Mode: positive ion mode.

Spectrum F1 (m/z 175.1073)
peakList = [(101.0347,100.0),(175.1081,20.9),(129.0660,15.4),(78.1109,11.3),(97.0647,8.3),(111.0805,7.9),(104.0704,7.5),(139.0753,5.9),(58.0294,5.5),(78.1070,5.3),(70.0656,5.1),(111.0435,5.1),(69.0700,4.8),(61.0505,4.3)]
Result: Ion C7H15N2O3+, likely [M+H]+ of C7H14N2O3; structure open. Confidence 0.81. Retention 81 s.
Peak formulas, by exact mass: 58.0294: C2H4NO+ (C5H11NO2 lost) | 69.0700: C5H9+ (C2H6N2O3 lost) | 70.0656: C4H8N+ (C3H7NO3 lost) | 97.0647: C6H9O+ (CH6N2O2 lost) | 101.0347: C3H5N2O2+ (C4H10O lost) | 104.0704: C4H10NO2+ (C3H5NO lost) | 111.0435: C6H7O2+ (CH8N2O lost) | 129.0660: C5H9N2O2+ (C2H6O lost) | 175.1081: C7H15N2O3+ (precursor)
Ranked candidates for C7H14N2O3 [M+H]+: 0.34 4,5-diethoxyimidazolidin-2-one, CCOC1NC(=O)NC1OCC | 0.66 something else

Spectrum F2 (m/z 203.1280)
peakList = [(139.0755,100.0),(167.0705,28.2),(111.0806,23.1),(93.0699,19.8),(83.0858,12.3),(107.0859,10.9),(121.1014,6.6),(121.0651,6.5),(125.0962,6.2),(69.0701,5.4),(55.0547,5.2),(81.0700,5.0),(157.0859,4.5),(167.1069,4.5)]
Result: Tentatively Sebacic acid, O=C(O)CCCCCCCCC(=O)O or a related isomer (C10H18O4, [M+H]+). Confidence 0.52. Retention 110 s.
Peak formulas, by exact mass: 55.0547: C4H7+ (C6H12O4 lost) | 69.0701: C5H9+ (C5H10O4 lost) | 81.0700: C6H9+ (C4H10O4 lost) | 83.0858: C6H11+ (C4H8O4 lost) | 93.0699: C7H9+ (C3H10O4 lost) | 107.0859: C8H11+ (C2H8O4 lost) | 111.0806: C7H11O+ (C3H8O3 lost) | 121.0651: C8H9O+ (C2H10O3 lost) | 121.1014: C9H13+ (CH6O4 lost) | 125.0962: C8H13O+ (C2H6O3 lost) | 139.0755: C8H11O2+ (C2H8O2 lost) | 157.0859: C8H13O3+ (C2H6O lost) | 167.1069: C10H15O2+ (2 H2O lost)
Ranked candidates for C10H18O4 [M+H]+: 0.43 Sebacic acid, O=C(O)CCCCCCCCC(=O)O | 0.57 something else

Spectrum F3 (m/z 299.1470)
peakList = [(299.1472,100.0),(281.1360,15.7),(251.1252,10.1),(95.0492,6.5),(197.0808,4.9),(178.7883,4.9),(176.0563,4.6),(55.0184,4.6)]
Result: Ion C13H24NaO6+, likely [M+Na]+ of C13H24O6; structure open. Confidence 0.79. Retention 102 s.
Peak formulas, by exact mass: 55.0184: C3H3O+ | 95.0492: C6H7O+ | 197.0808: C10H13O4+ (C3H11NaO2 lost) | 251.1252: C12H20NaO4+ (CH4O2 lost) | 281.1360: C13H22NaO5+ (H2O lost) | 299.1472: C13H24NaO6+ (precursor)

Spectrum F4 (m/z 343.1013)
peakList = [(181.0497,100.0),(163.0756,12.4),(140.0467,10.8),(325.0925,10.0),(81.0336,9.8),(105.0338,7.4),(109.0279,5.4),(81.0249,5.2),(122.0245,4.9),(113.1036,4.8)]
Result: Tentatively COc1cc(C(=O)OCC2OC(O)C(O)C(O)C2O)cc(OC)c1O or a related isomer (C15H20O10, [M+H-H2O]+). Class: Tannins. Confidence 0.56. Retention 93 s.
Peak formulas, by exact mass: 81.0336: C5H5O+ | 105.0338: C7H5O+ | 109.0279: C6H5O2+ | 140.0467: C7H8O3+• | 163.0756: C10H11O2+ (C5H8O7 lost) | 181.0497: C9H9O4+ (C6H10O5 lost) | 325.0925: C15H17O8+ (H2O lost)
Ranked candidates for C15H20O10 [M+H-H2O]+: 0.56 COc1cc(C(=O)OCC2OC(O)C(O)C(O)C2O)cc(OC)c1O | 0.05 Benzoic acid + 1O, 2MeO, O-Hex, COc1cc(C(=O)OC2OC(CO)C(O)C(O)C2O)cc(OC)c1O | 0.39 something else

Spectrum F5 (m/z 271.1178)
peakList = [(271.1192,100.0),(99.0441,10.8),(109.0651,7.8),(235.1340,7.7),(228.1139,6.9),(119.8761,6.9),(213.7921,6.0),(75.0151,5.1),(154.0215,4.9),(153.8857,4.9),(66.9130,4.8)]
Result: Tentatively C=CC(=O)OCCOC(=O)C1CCCCC1C(=O)O (C13H18O6, [M+H]+). Retention 104 s.

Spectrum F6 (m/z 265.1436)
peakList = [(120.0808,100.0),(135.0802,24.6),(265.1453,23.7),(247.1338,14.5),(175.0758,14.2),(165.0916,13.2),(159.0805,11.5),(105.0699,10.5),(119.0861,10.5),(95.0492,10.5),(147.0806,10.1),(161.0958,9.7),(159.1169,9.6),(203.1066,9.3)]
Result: Mass differences fit H2O to 247.1338, C6H10O4 to 119.0861. Low-mass fragments fit 165.0916 C10H13O2+, 159.1169 C12H15+, 135.0802 C9H11O+, 120.0808 C8H10N+, 119.0861 C9H11+, 105.0699 C8H9+, 95.0492 C6H7O+. Possible markers: 120.0808 (phenylalanine immonium). No formula scored well. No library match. Retention 89 s.

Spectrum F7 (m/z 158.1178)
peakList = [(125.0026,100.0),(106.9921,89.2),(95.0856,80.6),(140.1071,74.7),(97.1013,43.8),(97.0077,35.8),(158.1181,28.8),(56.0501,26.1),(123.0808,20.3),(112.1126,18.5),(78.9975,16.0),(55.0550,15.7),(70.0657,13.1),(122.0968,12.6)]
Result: Composition C8H16NO2+; not identified further. Confidence 0.99. Retention 112 s.
Peak formulas, by exact mass: 55.0550: C4H7+ (C4H9NO2 lost) | 56.0501: C3H6N+ (C5H10O2 lost) | 70.0657: C4H8N+ (C4H8O2 lost) | 95.0856: C7H11+ (CH5NO2 lost) | 97.1013: C7H13+ (CH3NO2 lost) | 112.1126: C7H14N+ (CH2O2 lost) | 122.0968: C8H12N+ (2 H2O lost) | 140.1071: C8H14NO+ (H2O lost) | 158.1181: C8H16NO2+ (precursor)

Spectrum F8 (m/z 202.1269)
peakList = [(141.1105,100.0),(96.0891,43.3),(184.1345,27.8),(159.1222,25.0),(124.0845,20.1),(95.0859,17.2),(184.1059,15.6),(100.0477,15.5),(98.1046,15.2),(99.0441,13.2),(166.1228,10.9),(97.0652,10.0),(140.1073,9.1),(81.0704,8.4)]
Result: Composition C9H17N2O3+; not identified further. The selected precursor is its M+1 isotope peak. Retention 114 s.

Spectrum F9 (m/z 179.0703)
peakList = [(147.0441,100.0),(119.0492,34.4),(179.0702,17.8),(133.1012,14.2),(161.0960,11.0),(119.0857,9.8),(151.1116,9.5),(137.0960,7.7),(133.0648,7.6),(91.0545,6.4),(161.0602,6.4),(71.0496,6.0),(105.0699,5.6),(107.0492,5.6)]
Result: Tentatively Methyl 4-hydroxycinnamate, COC(=O)C=Cc1ccc(O)cc1 or a related isomer (C10H10O3, [M+H]+). Confidence 0.53. Retention 94 s.
Peak formulas, by exact mass: 71.0496: C4H7O+ (C6H4O2 lost) | 91.0545: C7H7+ (C3H4O3 lost) | 105.0699: C8H9+ (C2H2O3 lost) | 107.0492: C7H7O+ (C3H4O2 lost) | 119.0492: C8H7O+ (C2H4O2 lost) | 133.0648: C9H9O+ (CH2O2 lost) | 147.0441: C9H7O2+ (CH4O lost) | 161.0602: C10H9O2+ (H2O lost) | 179.0702: C10H11O3+ (precursor)
Ranked candidates for C10H10O3 [M+H]+: 0.39 Methyl 4-hydroxycinnamate, COC(=O)C=Cc1ccc(O)cc1 | 0.07 Coniferyl aldehyde, COc1cc(C=CC=O)ccc1O | 0.54 something else

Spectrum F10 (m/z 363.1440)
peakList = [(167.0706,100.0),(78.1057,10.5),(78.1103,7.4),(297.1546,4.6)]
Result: Tentative composition C19H23O7+. Confidence 0.86. Retention 76 s.
Peak formulas, by exact mass: 167.0706: C9H11O3+ (C10H12O4 lost)

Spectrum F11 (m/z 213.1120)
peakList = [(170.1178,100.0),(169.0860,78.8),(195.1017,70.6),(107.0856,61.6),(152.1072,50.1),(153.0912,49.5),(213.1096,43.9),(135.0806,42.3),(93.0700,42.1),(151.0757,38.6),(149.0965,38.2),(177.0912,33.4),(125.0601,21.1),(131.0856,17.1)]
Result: Composition C11H17O4+; not identified further. Confidence 0.99. Retention 74 s.
Peak formulas, by exact mass: 93.0700: C7H9+ (C4H8O4 lost) | 107.0856: C8H11+ (C3H6O4 lost) | 125.0601: C7H9O2+ (C4H8O2 lost) | 131.0856: C10H11+ (CH6O4 lost) | 135.0806: C9H11O+ (C2H6O3 lost) | 149.0965: C10H13O+ (CH2O2 + H2O lost) | 151.0757: C9H11O2+ (C2H6O2 lost) | 153.0912: C9H13O2+ (C2H4O2 lost) | 169.0860: C9H13O3+ (C2H4O lost) | 177.0912: C11H13O2+ (2 H2O lost) | 195.1017: C11H15O3+ (H2O lost)

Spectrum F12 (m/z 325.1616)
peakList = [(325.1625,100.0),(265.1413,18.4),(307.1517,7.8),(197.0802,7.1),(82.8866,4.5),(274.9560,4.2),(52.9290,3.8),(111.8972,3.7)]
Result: Tentative composition C15H26NaO6+. This scan alone may not settle the call. Confidence 0.80. Retention 114 s.
Peak formulas, by exact mass: 197.0802: C10H13O4+ (C5H13NaO2 lost) | 265.1413: C13H22NaO4+ (C2H4O2 lost) | 307.1517: C15H24NaO5+ (H2O lost) | 325.1625: C15H26NaO6+ (precursor)

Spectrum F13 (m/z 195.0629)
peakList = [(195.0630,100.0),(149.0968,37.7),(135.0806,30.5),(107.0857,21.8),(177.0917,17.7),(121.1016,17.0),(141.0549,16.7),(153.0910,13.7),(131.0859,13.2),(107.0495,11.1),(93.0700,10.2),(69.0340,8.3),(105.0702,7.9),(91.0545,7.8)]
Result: Tentative composition C8H12NaO4+. This scan alone may not settle the call. Retention 77 s.

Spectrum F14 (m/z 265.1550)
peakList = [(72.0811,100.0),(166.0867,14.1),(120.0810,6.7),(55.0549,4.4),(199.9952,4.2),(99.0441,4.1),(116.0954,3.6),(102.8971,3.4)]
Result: [M+H]+ of C14H20N2O3; probably Valylphenylalanine, CC(C)C(N)C(=O)NC(Cc1ccccc1)C(=O)O or a near isomer. Class: Carboxylic acids and derivatives. Confidence 0.76. Retention 105 s.
Peak formulas, by exact mass: 55.0549: C4H7+ | 72.0811: C4H10N+ (C10H11NO3 lost) | 99.0441: C5H7O2+ (C9H14N2O lost) | 120.0810: C8H10N+ (C6H11NO3 lost) | 166.0867: C9H12NO2+ (C5H9NO lost)
Ranked candidates for C14H20N2O3 [M+H]+: 0.76 Valylphenylalanine, CC(C)C(N)C(=O)NC(Cc1ccccc1)C(=O)O | 0.24 something else

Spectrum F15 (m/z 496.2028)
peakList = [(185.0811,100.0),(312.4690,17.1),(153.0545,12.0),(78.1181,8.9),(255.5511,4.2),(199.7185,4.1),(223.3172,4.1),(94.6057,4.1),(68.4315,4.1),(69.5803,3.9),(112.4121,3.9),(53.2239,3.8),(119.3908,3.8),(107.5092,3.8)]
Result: Ion C20H34NO13+, likely [M+NH4]+ of C20H30O13; structure open. Confidence 0.74. Retention 96 s.
Peak formulas, by exact mass: 153.0545: C8H9O3+ | 185.0811: C9H13O4+

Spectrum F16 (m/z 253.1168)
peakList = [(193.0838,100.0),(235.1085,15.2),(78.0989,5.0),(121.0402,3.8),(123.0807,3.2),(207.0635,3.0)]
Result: Tentative composition C10H18N2NaO4+. This scan alone may not settle the call. Confidence 0.68. Retention 67 s.
Peak formulas, by exact mass: 193.0838: C9H14NaO3+ (CH4N2O lost)

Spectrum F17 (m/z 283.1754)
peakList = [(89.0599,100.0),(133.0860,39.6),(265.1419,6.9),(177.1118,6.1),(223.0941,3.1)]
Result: Likely Hexaethylene glycol, OCCOCCOCCOCCOCCOCCO (C12H26O7, [M+H]+). Class: Organooxygen compounds. Confidence 0.82. Retention 74 s.
Peak formulas, by exact mass: 89.0599: C4H9O2+ from *CCOCCO | 133.0860: C6H13O3+ from *CCOCCOCCO | 177.1118: C8H17O4+ from *CCOCCOCCOCCO
Ranked candidates for C12H26O7 [M+H]+: 0.82 Hexaethylene glycol, OCCOCCOCCOCCOCCOCCO | 0.18 something else

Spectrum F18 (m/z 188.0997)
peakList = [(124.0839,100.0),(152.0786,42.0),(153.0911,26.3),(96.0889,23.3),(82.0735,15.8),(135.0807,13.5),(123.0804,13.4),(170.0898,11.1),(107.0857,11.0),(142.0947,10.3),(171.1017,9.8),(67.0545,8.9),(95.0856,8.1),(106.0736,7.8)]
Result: Composition C9H15O4+; not identified further. The selected precursor is its M+1 isotope peak. Retention 123 s.

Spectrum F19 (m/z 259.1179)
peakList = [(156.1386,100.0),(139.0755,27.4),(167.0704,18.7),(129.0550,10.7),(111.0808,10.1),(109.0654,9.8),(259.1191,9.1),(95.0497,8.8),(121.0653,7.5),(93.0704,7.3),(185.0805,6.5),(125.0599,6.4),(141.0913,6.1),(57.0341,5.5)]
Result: Tentative composition C12H19O6+. Another ion of the same compound would help confirm this. Some main peaks are unassigned, so the spectrum may be mixed. Retention 112 s.

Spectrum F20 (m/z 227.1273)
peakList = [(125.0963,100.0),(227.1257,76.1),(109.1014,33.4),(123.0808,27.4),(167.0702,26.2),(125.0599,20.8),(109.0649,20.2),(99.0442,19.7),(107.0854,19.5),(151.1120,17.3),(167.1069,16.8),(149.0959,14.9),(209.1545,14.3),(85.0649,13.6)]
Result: Mass differences fit C2H4O2 to 167.1069. Low-mass fragments fit 167.1069 C10H15O2+, 151.1120 C10H15O+, 149.0959 C10H13O+, 125.0963 C8H13O+, 125.0599 C7H9O2+, 109.1014 C8H13+, 109.0649 C7H9O+, 107.0854 C8H11+, 99.0442 C5H7O2+, 85.0649 C5H9O+. No formula scored well. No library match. Retention 97 s.

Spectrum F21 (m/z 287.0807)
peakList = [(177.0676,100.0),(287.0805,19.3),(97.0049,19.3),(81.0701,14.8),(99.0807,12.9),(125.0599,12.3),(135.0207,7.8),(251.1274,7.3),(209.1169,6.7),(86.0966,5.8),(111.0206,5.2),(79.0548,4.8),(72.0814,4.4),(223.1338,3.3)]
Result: Likely CCC1(COP(C)(=O)OC)COP(C)(=O)OC1 (C9H20O6P2, [M+H]+). Class: Organooxygen compounds. Confidence 0.76. Retention 124 s.
Peak formulas, by exact mass: 79.0548: C6H7+ | 81.0701: C6H9+ | 97.0049: CH6O3P+ (C8H15O3P lost) | 99.0807: C6H11O+ (C3H10O5P2 lost) | 111.0206: C2H8O3P+ (C7H13O3P lost) | 125.0599: C7H9O2+ (C2H12O4P2 lost) | 135.0207: C4H8O3P+ (C5H13O3P lost) | 177.0676: C7H14O3P+ from *CC1(CC)COP(C)(=O)OC1 | 287.0805: C9H21O6P2+ (precursor)
Ranked candidates for C9H20O6P2 [M+H]+: 0.76 CCC1(COP(C)(=O)OC)COP(C)(=O)OC1 | 0.24 something else

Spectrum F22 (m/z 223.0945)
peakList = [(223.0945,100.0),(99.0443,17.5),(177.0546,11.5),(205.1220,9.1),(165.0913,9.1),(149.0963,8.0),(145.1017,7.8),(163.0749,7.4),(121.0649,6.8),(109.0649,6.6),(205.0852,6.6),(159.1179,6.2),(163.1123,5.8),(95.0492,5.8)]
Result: Ion C10H16NaO4+, likely [M+Na]+ of C10H16O4; structure open. This scan alone may not settle the call. Confidence 0.77. Retention 106 s.
Peak formulas, by exact mass: 95.0492: C6H7O+ (C4H9NaO3 lost) | 99.0443: C5H7O2+ (C5H9NaO2 lost) | 109.0649: C7H9O+ (C3H7NaO3 lost) | 121.0649: C8H9O+ (C2H7NaO3 lost) | 149.0963: C10H13O+ (H3NaO3 lost) | 163.0749: C10H11O2+ (H5NaO2 lost) | 165.0913: C10H13O2+ (H3NaO2 lost) | 223.0945: C10H16NaO4+ (precursor)

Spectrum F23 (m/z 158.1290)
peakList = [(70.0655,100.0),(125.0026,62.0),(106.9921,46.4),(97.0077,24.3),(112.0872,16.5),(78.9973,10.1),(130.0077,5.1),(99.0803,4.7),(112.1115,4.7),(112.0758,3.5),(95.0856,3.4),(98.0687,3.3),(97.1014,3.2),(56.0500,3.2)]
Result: Tentative composition C7H16N3O+. Some main peaks are unassigned, so the spectrum may be mixed. Retention 104 s.

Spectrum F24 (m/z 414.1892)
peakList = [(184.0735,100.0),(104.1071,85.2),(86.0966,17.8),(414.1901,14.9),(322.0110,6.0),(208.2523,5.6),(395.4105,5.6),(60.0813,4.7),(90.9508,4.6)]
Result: Tentatively the lipid LPC 8:1;O2 (C16H32NO9P, [M+H]+). Confidence 0.67. Retention 125 s.
Peak formulas, by exact mass: 60.0813: C3H10N+ | 86.0966: C5H12N+ | 104.1071: C5H14NO+ | 184.0735: C5H15NO4P+ | 414.1901: C16H33NO9P+ (precursor)

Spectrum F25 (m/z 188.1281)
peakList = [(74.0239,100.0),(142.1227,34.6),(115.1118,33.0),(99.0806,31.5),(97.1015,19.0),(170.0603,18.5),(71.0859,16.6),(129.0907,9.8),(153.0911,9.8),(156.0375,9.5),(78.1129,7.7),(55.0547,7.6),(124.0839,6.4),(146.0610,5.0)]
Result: Tentatively 2-amino-4-oxononanoic acid, CCCCCC(=O)CC(N)C(=O)O (C9H17NO3, [M+H]+). Class: Carboxylic acids and derivatives. Confidence 0.66. Retention 95 s.
Peak formulas, by exact mass: 55.0547: C4H7+ (C5H11NO3 lost) | 71.0859: C5H11+ (C4H7NO3 lost) | 74.0239: C2H4NO2+ (C7H14O lost) | 97.1015: C7H13+ (C2H5NO3 lost) | 99.0806: C6H11O+ (C3H7NO2 lost) | 115.1118: C7H15O+ (C2H3NO2 lost) | 129.0907: C7H13O2+ (C2H5NO lost) | 142.1227: C8H16NO+ (CH2O2 lost) | 153.0911: C9H13O2+ (H2O + NH3 lost)
Ranked candidates for C9H17NO3 [M+H]+: 0.66 2-amino-4-oxononanoic acid, CCCCCC(=O)CC(N)C(=O)O | 0.34 something else

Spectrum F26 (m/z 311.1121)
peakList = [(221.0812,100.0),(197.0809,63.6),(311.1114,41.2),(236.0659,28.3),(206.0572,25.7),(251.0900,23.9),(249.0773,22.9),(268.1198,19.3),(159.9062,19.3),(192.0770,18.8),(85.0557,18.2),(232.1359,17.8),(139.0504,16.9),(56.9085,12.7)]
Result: Tentative composition C15H19O7+. This scan alone may not settle the call. Retention 116 s.

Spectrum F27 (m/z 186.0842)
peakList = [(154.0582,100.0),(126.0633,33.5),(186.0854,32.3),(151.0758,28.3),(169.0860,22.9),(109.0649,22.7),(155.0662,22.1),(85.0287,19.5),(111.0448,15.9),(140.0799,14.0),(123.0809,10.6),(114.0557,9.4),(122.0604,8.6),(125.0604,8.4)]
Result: Composition C9H13O4+; not identified further. The selected precursor is its M+1 isotope peak. Retention 96 s.

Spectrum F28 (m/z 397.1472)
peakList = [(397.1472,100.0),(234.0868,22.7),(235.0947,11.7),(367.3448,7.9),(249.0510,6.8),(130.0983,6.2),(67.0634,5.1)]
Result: Tentative composition C17H26NaO9+. Confidence 0.74. Retention 120 s.
Peak formulas, by exact mass: 234.0868: C11H15NaO4+• | 235.0947: C11H16NaO4+ (C6H10O5 lost) | 397.1472: C17H26NaO9+ (precursor)
Ranked candidates for C17H26O9 [M+Na]+: 0.14 Dihydrosyringin, COc1cc(CCCO)cc(OC)c1OC1OC(CO)C(O)C(O)C1O | 0.04 CCC(O)c1cc(OC)c(OC2OC(CO)C(O)C(O)C2O)c(OC)c1 | 0.82 something else

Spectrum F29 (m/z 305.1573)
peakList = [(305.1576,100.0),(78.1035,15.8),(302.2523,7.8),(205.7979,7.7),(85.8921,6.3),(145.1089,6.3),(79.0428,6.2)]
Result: Composition C12H26NaO7+; not identified further. Another ion of the same compound would help confirm this. Retention 75 s.

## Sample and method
Sample origin: Homo sapiens
Acquired on: Q Exactive
Material: skin swab
Study: Pharm vs Control Skin study
MassIVE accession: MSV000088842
